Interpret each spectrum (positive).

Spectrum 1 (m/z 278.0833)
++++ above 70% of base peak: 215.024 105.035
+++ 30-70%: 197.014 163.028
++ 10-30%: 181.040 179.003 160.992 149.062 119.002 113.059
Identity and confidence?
No annotation. Elutes at 386 s.

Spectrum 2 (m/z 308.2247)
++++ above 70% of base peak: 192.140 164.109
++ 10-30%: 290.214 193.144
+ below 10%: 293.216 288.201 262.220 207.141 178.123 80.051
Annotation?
Best ion formula, uncertain: C18H30NO3+. This scan alone may not settle the call. Elutes at 378 s.
Fragment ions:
- 80.051 C5H6N+
- 164.109 C10H14NO+
- 178.123 C11H16NO+
- 192.140 C12H18NO+
- 262.220 C17H28NO+
- 290.214 C18H28NO2+

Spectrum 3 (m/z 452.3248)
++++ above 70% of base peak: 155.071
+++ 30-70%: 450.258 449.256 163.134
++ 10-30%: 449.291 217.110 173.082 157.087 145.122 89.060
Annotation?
Tentatively Bis[2-(2-butoxyethoxy)ethyl] hexandioate, CCCCOCCOCCOC(=O)CCCCC(=O)OCCOCCOCCCC (C22H42O8, [M+NH4]+). This scan alone may not settle the call. Elutes at 398 s.
Chance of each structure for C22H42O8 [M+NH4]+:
- Bis[2-(2-butoxyethoxy)ethyl] hexandioate, CCCCOCCOCCOC(=O)CCCCC(=O)OCCOCCOCCCC: 0.57
- bis[2-[2-(2-methylpropoxy)ethoxy]ethyl] hexanedioate, CC(C)COCCOCCOC(=O)CCCCC(=O)OCCOCCOCC(C)C: 0.04
- something else: 0.39
Fragment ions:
- 89.060 C4H9O2+
- 145.122 C8H17O2+
- 155.071 C8H11O3+
- 157.087 C8H13O3+
- 163.134 C8H19O3+
- 173.082 C8H13O4+

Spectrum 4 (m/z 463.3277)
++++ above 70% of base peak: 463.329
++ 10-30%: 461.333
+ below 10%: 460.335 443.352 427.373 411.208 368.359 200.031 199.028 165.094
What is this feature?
Unknown. Elutes at 493 s.

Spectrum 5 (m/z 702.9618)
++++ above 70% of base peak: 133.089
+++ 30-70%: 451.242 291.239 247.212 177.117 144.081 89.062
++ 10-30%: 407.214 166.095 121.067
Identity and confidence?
Fragments with one fitting formula: 89.062 C4H9O2+. Possible markers: 89.062 (polyethylene glycol unit). Elutes at 414 s.

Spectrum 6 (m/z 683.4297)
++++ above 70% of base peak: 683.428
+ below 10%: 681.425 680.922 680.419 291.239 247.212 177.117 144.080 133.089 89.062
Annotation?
Fragments with one fitting formula: 89.062 C4H9O2+. Possible markers: 89.062 (polyethylene glycol unit). Elutes at 414 s.

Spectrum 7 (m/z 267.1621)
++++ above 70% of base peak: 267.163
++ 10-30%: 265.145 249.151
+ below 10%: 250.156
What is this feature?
Likely formula C15H22O4 ([M+H]+, ion C15H23O4+). Elutes at 497 s.
Fragment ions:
- 249.151 C15H21O3+
- 267.163 precursor

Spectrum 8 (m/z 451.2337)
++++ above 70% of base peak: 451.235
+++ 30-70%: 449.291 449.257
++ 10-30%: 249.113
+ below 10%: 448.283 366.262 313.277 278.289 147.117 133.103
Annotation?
Not annotated. Elutes at 389 s.

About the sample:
Organism: Homo sapiens
Acquired on: impact
This injection: clinical group: healthy; material: feces; method: C18 reverse phase, positive ESI, Bruker Maxis Impact; extract: methanol-water (1:1)
Dataset: SEED Grants - - Fecal
MassIVE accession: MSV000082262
